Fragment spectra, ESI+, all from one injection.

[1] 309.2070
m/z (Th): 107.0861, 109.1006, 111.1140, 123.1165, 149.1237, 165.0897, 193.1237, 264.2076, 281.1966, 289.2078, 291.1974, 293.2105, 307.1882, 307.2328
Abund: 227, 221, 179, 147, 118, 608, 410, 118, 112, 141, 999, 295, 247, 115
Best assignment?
Composition C18H29O4+; not identified further. Retention time: 447 s.

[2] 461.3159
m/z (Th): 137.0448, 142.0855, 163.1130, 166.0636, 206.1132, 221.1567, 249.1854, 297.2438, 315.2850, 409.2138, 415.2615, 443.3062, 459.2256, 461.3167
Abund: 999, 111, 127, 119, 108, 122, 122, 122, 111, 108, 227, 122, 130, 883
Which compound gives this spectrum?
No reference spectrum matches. Formula candidates: C22H45N4O4S+ 0.17. Neutral losses: H2O to 443.3062. Retention time: 452 s.

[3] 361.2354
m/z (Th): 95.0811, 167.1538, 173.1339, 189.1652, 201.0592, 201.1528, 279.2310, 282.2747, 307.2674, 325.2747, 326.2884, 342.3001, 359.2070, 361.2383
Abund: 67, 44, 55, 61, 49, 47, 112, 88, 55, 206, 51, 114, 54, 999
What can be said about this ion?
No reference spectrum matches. Formula: undetermined. Small ions: 167.1538 C10H19N2+. Retention time: 460 s.

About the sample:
Source: Mus musculus
Mass spectrometer: maXis
Preparation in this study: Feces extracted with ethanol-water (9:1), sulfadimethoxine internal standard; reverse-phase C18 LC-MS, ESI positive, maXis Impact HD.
Study design: Fecal metabolomics of mice on high-fat or normal chow diet across NAFLD, NASH and HCC models, including knockouts of immune genes (Iga, Cd8a, Rag1) and antibiotic treatment. The design compares immune-deficient mice with wild-type controls and diets.
Method: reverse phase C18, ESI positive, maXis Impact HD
Strain: C57Bl/6
Time: 11 months
Antibiotics: none
Health: obese no IgA
Treatment: high-fat diet
Genotype: Iga knockout
Material: feces
Extract: ethanol-water (9:1)
Data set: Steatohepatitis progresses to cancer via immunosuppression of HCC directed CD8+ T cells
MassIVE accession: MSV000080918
